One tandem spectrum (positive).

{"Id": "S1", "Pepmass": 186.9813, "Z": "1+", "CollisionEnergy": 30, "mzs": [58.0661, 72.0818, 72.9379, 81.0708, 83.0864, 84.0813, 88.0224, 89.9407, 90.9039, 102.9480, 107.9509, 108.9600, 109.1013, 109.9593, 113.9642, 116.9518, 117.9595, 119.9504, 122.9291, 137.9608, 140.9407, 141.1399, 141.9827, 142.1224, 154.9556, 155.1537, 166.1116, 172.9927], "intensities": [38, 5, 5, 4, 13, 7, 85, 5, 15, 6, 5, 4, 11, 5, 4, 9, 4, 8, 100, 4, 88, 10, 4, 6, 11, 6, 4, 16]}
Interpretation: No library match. Formula: undetermined. Neutral losses: C2H6O to 140.9407. The spectrum may be mixed. RT = 19.1 min

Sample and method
Organism or sample type: Homo sapiens
Instrument: Agilent 6545 QTOF
Material: breast cancer cells
Extract: 80% methanol
Strain: MDA-MB-231
Genotype: control (empty vector)
Sample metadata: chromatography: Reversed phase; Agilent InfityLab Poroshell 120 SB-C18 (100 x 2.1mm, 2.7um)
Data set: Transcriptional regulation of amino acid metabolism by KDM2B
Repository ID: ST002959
